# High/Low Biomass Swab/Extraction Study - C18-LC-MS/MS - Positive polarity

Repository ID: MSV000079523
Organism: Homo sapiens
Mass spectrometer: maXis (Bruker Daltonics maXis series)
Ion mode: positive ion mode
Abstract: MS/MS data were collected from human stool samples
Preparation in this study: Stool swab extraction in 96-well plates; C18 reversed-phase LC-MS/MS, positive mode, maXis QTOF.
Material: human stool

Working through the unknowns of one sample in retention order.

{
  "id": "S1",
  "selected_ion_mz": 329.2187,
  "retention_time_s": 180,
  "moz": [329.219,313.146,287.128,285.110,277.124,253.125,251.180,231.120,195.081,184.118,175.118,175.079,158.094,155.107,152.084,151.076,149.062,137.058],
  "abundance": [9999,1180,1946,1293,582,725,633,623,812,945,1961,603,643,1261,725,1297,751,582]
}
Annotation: Best ion formula, uncertain: C15H29N4O4+. This scan alone may not settle the call.

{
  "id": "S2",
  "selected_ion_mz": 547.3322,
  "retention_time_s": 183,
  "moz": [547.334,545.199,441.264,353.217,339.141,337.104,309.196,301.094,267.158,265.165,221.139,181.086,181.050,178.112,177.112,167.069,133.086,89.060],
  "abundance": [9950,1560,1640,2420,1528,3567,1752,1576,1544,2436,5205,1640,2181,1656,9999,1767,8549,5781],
  "annotation": ["C24H51O13+ precursor","","","C16H33O8+ (loss of C8H18O5)","","","","","C15H23O4+","C12H25O6+","C10H21O5+","C10H13O3+","C9H9O4+","","C8H17O4+","C9H11O3+","C6H13O3+","C4H9O2+"]
}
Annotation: [M+H]+ of C24H50O13, probably dodecaethylene glycol, OCCOCCOCCOCCOCCOCCOCCOCCOCCOCCOCCOCCO. Class: Organooxygen compounds. Estimated probability 0.79.
Chance of each structure for C24H50O13 [M+H]+: dodecaethylene glycol, OCCOCCOCCOCCOCCOCCOCCOCCOCCOCCOCCOCCO 79%; something else 21%

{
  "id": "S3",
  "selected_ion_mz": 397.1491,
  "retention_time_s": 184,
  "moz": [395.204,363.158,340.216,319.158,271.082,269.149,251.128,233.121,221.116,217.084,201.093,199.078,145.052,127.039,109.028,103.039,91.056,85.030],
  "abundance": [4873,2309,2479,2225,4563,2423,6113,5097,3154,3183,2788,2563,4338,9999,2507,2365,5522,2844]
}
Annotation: Best ion formula, uncertain: C19H25O9+.

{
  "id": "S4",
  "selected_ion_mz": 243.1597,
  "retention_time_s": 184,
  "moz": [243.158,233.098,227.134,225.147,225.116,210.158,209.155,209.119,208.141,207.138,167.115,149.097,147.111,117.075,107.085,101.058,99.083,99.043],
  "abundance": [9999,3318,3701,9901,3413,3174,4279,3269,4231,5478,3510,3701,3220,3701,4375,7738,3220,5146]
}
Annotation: Best ion formula, uncertain: C13H23O4+. Some main peaks are unassigned, so the spectrum may be mixed.

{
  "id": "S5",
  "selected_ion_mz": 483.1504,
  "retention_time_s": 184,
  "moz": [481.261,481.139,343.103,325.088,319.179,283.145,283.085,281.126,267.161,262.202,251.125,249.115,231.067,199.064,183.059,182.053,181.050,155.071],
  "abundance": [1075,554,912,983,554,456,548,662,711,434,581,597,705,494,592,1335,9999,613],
  "annotation": ["","","C15H19O9+ (loss of C7H8O3)","","","","","","C15H23O4+","","","","C13H11O4+","","","","C9H9O4+","C8H11O3+"]
}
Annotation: Likely formula C22H26O12 ([M+H]+, ion C22H27O12+). Class: Tannins. This scan alone may not settle the call. Estimated probability 0.85.
Chance of each structure for C22H26O12 [M+H]+: 4-Hydroxy-2-methoxyphenol 1-O-(6-O-syringoyl)glucoside, COc1cc(O)ccc1OC1OC(COC(=O)c2cc(OC)c(O)c(OC)c2)C(O)C(O)C1O 16%; COc1cc(OC2OC(COC(=O)c3cc(OC)c(O)c(OC)c3)C(O)C(O)C2O)ccc1O 9%; something else 75%

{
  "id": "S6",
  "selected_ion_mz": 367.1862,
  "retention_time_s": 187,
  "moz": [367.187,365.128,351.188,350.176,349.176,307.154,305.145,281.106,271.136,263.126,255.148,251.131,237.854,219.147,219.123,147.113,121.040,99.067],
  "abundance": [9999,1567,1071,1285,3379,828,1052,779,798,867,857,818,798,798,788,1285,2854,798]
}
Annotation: Losses from the precursor: H2O to 349.176. Formula: undetermined. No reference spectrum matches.

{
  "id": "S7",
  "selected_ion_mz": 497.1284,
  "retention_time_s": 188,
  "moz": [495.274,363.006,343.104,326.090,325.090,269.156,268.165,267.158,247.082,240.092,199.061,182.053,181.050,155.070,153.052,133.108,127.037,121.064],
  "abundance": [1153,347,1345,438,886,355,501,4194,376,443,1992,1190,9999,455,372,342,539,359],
  "annotation": ["","","C15H19O9+ (loss of C7H6O4)","","C15H17O8+ (loss of C7H8O5)","","","","","","C9H11O5+","","C9H9O4+","C8H11O3+","","","",""]
}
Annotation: Likely formula C22H24O13 ([M+H]+, ion C22H25O13+). Estimated probability 0.94.
Chance of each structure for C22H24O13 [M+H]+: COc1cc(C(=O)OCC2OC(Oc3ccc(O)c(C(=O)O)c3)C(O)C(O)C2O)cc(OC)c1O 24%; something else 76%

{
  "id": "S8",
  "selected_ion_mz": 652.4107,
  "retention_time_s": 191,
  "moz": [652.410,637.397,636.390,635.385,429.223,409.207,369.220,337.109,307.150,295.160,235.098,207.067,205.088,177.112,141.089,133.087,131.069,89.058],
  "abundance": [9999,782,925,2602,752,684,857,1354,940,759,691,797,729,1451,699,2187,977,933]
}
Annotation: Best ion formula, uncertain: C28H62NO15+.

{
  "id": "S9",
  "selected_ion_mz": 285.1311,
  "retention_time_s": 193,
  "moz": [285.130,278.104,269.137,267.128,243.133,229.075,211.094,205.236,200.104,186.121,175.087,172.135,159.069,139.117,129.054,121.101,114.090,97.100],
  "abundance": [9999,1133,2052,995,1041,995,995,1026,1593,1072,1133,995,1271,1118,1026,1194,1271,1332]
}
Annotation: The ion is C12H22NaO6+. Another ion of the same compound would help confirm this.

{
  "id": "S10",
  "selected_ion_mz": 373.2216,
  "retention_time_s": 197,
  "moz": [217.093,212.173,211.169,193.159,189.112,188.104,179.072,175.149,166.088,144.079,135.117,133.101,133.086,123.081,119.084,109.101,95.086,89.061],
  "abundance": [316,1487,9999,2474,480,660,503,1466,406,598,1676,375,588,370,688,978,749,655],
  "annotation": ["","","C13H23O2+ (loss of C6H10O5)","C13H21O+ (loss of C6H12O6)","C9H17O4+ (loss of C10H16O3)","","C10H11O3+ (loss of C9H22O4)","C13H19+ (loss of C6H14O7)","","","C10H15+","","C6H13O3+","","C9H11+","C8H13+","C7H11+","C4H9O2+"]
}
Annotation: Tentatively CC1=C(CCC(C)OC2OC(CO)C(O)C(O)C2O)C(C)(C)CC(=O)C1 or a related isomer (C19H32O7, [M+H]+). Class: Fatty Acyls. This scan alone may not settle the call. Estimated probability 0.52.
Chance of each structure for C19H32O7 [M+H]+: CC1=C(CCC(C)OC2OC(CO)C(O)C(O)C2O)C(C)(C)CC(=O)C1 52%; something else 48%

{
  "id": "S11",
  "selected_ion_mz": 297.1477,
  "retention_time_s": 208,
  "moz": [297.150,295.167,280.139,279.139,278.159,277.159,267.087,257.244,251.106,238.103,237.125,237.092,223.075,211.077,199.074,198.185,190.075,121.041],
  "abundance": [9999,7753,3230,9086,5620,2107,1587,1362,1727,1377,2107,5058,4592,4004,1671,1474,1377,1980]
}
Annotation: Best ion formula, uncertain: C19H21O3+. Some main peaks are unassigned, so the spectrum may be mixed.

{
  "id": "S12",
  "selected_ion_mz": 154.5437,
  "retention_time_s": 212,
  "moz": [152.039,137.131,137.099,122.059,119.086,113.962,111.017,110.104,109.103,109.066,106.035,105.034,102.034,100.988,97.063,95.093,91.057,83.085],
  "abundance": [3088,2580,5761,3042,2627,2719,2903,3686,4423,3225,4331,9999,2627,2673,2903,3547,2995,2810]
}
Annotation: Formula: undetermined. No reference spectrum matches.

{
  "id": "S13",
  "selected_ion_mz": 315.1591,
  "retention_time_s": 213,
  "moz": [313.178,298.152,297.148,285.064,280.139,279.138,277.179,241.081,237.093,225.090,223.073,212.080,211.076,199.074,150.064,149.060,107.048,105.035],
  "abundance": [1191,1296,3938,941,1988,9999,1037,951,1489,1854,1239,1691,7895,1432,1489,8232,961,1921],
  "annotation": ["","","C19H21O3+ (loss of H2O)","","","C19H19O2+ (loss of 2 H2O)","","","C16H13O2+ (loss of C3H10O2)","C15H13O2+ (loss of C4H10O2)","","","C14H11O2+ (loss of C5H12O2)","C13H11O2+ (loss of C6H12O2)","","C9H9O2+ (loss of C10H14O2)","C7H7O+",""]
}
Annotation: Likely formula C19H22O4 ([M+H]+, ion C19H23O4+). Estimated probability 0.81.
Chance of each structure for C19H22O4 [M+H]+: Oc1ccc2cc1Oc1ccc(cc1)CCC(O)CC(O)CC2 11%; something else 89%

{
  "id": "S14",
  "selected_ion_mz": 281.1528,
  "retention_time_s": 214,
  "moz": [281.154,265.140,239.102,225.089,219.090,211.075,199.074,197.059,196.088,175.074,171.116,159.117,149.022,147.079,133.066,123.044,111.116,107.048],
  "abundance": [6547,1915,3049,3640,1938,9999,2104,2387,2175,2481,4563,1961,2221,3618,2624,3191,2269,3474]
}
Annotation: Best ion formula, uncertain: C19H21O2+. This scan alone may not settle the call.

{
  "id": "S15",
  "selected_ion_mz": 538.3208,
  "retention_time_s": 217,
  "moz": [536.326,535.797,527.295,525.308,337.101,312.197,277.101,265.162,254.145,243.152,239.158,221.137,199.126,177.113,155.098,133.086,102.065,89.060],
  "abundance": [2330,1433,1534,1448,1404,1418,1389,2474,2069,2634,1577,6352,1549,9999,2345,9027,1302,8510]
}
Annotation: Fragments with one fitting formula: 102.065 C3H8N3O+, 89.060 C4H9O2+. Formula: undetermined. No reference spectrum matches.

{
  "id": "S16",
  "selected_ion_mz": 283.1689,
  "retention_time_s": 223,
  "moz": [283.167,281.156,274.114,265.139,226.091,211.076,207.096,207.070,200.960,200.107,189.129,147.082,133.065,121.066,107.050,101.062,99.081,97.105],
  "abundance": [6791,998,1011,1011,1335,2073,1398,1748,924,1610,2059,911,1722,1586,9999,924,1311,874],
  "annotation": ["C19H23O2+ precursor","","","","","C14H11O2+ (loss of C5H12)","","","","","C13H17O+ (loss of C6H6O)","C10H11O+ (loss of C9H12O)","C9H9O+ (loss of C10H14O)","C8H9O+ (loss of C11H14O)","C7H7O+ (loss of C12H16O)","","C6H11O+ (loss of C13H12O)",""]
}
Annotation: Best ion formula, uncertain: C19H23O2+. Estimated probability 0.84.

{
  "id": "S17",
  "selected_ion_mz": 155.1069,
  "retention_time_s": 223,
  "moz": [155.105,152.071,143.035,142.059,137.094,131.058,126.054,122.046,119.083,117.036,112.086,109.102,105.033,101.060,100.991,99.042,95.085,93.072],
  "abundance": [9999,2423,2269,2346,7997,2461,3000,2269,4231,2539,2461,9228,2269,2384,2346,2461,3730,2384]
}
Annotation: The ion is C9H15O2+. Some main peaks are unassigned, so the spectrum may be mixed.

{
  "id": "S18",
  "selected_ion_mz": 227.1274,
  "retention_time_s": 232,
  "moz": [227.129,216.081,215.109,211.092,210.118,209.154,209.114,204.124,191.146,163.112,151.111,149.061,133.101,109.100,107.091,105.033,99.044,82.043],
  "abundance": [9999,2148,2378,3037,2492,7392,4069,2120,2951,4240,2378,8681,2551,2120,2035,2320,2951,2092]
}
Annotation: Best ion formula, uncertain: C12H19O4+. Some main peaks are unassigned, so the spectrum may be mixed.

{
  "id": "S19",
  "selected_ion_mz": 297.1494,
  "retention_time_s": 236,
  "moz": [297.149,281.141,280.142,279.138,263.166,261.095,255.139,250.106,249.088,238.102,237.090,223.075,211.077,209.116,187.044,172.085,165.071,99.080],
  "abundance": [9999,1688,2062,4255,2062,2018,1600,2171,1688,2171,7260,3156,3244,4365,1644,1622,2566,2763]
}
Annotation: The ion is C19H21O3+.

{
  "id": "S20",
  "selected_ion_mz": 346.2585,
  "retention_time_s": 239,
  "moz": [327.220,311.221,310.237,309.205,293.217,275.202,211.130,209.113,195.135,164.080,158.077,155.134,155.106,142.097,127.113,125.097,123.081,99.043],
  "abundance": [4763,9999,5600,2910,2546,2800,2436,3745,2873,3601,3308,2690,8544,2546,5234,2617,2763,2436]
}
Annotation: Best ion formula, uncertain: C18H36NO5+.

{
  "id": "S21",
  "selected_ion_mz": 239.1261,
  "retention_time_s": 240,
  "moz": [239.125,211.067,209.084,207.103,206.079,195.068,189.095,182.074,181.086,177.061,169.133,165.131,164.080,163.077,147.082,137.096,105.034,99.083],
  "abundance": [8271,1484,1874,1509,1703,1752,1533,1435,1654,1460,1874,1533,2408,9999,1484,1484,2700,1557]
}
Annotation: Candidate ion formulas, none certain: C13H19O4+, score 0.13. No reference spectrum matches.

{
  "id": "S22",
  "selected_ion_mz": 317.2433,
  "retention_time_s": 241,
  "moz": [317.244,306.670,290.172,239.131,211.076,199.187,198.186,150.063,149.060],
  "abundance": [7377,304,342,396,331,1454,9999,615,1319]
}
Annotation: Candidate ion formulas, none certain: C16H33N2O4+, score 0.23. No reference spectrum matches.

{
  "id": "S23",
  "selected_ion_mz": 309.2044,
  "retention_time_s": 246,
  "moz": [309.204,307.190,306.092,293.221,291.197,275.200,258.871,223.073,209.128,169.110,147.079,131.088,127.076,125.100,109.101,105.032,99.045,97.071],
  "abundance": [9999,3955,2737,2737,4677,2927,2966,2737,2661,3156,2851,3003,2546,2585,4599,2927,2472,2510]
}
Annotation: Best ion formula, uncertain: C18H29O4+. This scan alone may not settle the call. Some main peaks are unassigned, so the spectrum may be mixed.

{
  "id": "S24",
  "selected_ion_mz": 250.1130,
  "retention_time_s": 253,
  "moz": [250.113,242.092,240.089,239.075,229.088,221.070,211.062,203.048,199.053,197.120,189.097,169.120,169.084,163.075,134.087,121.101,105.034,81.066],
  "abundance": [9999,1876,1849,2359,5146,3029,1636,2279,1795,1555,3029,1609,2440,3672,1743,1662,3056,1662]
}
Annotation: Fragments with one fitting formula: 121.101 C9H13+. Formula: undetermined. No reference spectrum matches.

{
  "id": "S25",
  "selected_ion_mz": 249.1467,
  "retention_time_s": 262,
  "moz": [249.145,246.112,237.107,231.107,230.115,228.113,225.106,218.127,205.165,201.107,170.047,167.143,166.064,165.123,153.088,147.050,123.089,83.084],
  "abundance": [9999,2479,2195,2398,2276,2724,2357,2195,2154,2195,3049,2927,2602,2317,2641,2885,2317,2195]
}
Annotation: The ion is C13H22NaO3+. Another ion of the same compound would help confirm this. Some main peaks are unassigned, so the spectrum may be mixed.
